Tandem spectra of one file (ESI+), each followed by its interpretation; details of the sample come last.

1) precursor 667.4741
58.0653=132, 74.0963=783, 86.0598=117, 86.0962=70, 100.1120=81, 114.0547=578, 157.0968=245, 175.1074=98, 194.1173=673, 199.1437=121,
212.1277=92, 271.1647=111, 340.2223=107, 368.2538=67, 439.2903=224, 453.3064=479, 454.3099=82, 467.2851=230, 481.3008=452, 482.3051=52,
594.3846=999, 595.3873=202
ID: Ion formula probably C34H63N6O7+. Confidence 0.51. Retention time: 333 s.

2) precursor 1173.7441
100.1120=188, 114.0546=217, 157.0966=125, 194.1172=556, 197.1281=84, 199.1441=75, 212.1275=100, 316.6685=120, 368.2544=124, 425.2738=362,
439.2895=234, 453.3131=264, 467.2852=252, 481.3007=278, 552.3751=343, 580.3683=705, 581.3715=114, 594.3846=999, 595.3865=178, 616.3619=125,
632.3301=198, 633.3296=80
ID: Small ions: 157.0966 C7H13N2O2+, 114.0546 C5H8NO2+, 100.1120 C6H14N+. Retention time: 333 s.

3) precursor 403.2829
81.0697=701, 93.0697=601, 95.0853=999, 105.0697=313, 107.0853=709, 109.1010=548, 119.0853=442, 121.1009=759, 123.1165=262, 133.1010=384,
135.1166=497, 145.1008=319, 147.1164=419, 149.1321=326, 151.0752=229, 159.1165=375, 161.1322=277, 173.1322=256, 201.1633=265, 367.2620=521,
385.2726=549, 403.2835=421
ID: Tentatively terpestacin, CC1=CCC2(C)C(=O)C(O)=C(C(C)CO)C2CC=C(C)C(O)CCC(C)=CCC1 (C25H38O4, [M+H]+). Confidence 0.51. Retention time: 334 s.
Ranked candidates for C25H38O4 [M+H]+: terpestacin, CC1=CCC2(C)C(=O)C(O)=C(C(C)CO)C2CC=C(C)C(O)CCC(C)=CCC1 (51%); none of these (49%)

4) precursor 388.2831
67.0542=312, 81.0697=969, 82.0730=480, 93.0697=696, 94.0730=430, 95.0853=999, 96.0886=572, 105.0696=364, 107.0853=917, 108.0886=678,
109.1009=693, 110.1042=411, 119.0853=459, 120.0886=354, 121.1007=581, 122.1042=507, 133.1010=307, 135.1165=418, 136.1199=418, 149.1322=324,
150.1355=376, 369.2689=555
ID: Ion formula probably C24H38NO3+. This ion alone may not settle the call. Retention time: 335 s.

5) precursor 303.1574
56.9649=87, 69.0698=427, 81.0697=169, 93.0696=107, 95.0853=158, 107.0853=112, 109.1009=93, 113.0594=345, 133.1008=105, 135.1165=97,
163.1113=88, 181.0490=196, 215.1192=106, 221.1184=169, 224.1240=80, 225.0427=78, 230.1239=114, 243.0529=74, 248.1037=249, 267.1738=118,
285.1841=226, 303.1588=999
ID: Likely formula C18H22O4 ([M+H]+, ion C18H23O4+). This scan alone may not settle the call. Confidence 0.78. Retention time: 335 s.
Ranked candidates for C18H22O4 [M+H]+: prosolanapyrone III, CC=CC=CCCCCC=Cc1cc(OC)c(C=O)c(=O)o1 (14%); Solanapyrone A, COc1cc(C2C(C)C=CC3CCCCC32)oc(=O)c1C=O (13%); C=C1CCC(=C(C)C)CC1CC1=C(O)C(=O)C(OC)=CC1=O (4%); none of these (69%)

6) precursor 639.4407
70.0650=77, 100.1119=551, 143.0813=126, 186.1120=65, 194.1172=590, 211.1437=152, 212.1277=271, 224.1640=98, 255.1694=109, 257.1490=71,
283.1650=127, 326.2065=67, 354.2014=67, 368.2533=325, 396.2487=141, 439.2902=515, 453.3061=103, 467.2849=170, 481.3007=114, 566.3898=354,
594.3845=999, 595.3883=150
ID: Candidate ion formulas, none certain: C32H59N6O7+ 0.09. Precursor loses C2H7N to 594.3845. Small ions: 143.0813 C6H11N2O2+, 100.1119 C6H14N+, 70.0650 C4H8N+. Retention time: 335 s.

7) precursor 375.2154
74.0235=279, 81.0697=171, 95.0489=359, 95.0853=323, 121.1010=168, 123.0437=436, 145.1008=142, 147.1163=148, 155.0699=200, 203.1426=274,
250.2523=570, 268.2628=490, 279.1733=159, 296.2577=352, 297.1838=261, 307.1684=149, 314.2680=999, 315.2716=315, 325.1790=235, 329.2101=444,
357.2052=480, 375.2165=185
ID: Likely formula C22H30O5 ([M+H]+, ion C22H31O5+). Confidence 0.92. Retention time: 336 s.

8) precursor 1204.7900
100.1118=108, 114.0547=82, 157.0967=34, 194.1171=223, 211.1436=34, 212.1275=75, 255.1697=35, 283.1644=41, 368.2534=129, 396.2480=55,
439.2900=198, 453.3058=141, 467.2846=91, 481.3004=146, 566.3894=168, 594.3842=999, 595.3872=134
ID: Ion formula probably C60H106N11O14+. This ion alone may not settle the call. Much of the strong signal is not assigned to this ion. Retention time: 337 s.

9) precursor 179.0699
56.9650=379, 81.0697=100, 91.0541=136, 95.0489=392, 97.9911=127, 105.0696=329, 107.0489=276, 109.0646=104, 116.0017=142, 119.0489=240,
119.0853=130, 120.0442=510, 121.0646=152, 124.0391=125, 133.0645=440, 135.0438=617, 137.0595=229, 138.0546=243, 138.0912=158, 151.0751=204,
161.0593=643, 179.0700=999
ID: Likely formula C10H10O3 ([M+H]+, ion C10H11O3+). Confidence 0.87. Retention time: 337 s.

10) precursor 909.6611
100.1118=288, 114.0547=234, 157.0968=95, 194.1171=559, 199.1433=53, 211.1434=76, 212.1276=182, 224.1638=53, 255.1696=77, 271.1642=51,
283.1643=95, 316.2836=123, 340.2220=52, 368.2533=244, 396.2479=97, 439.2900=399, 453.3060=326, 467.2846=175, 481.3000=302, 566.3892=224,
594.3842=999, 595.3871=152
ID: Small ions: 157.0968 C7H13N2O2+, 114.0547 C5H8NO2+, 100.1118 C6H14N+. Retention time: 339 s.

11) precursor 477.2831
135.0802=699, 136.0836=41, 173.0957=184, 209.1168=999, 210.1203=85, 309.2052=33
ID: Likely CCCCOCCOCC(O)COc1ccc(C(C)(C)c2ccc(OCC(O)CO)cc2)cc1 (C27H40O7, [M+H]+). Confidence 0.74. Retention time: 340 s.
Ranked candidates for C27H40O7 [M+H]+: CCCCOCCOCC(O)COc1ccc(C(C)(C)c2ccc(OCC(O)CO)cc2)cc1 (74%); none of these (26%)

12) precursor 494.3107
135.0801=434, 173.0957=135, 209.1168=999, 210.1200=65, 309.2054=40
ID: Likely CCCCOCCOCC(O)COc1ccc(C(C)(C)c2ccc(OCC(O)CO)cc2)cc1 (C27H40O7, [M+NH4]+). Confidence 0.78. Retention time: 340 s.
Ranked candidates for C27H40O7 [M+NH4]+: CCCCOCCOCC(O)COc1ccc(C(C)(C)c2ccc(OCC(O)CO)cc2)cc1 (78%); none of these (22%)

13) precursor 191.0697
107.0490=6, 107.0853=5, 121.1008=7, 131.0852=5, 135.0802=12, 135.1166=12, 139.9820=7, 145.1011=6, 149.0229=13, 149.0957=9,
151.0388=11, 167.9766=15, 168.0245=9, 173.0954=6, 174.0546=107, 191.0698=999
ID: Likely calcium adduct ion: CaC5H15N2O3+. Confidence 0.74. Retention time: 341 s.

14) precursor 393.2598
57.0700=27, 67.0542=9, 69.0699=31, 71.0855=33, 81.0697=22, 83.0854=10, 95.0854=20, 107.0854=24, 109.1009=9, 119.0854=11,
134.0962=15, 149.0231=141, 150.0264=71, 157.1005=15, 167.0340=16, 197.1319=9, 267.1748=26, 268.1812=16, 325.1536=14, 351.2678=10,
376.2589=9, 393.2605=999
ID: Ion formula probably C21H38NaO5+. This ion alone may not settle the call. Retention time: 341 s.

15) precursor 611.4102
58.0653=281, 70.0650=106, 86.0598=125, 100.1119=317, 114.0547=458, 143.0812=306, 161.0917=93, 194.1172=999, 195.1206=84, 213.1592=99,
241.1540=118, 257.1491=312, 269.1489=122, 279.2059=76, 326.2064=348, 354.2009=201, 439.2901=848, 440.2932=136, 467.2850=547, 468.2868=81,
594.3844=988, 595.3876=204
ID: Likely formula C30H51N5O7 ([M+NH4]+, ion C30H55N6O7+). Confidence 0.81. Retention time: 342 s.

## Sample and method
Species: Alternaria
MS platform: Q Exactive
Study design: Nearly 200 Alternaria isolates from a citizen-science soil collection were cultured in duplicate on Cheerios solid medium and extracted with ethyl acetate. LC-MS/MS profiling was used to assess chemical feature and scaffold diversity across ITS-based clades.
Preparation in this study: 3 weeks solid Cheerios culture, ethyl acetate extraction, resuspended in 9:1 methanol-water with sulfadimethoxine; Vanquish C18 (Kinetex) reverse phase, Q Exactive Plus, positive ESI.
Material: fungal culture extract
Method: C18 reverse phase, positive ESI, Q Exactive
Extract: ethyl acetate
Time: 3 weeks
Title: Chemical and Genetic Fungal Diversity
Keywords: LCMS, ALTERNARIA
Accession: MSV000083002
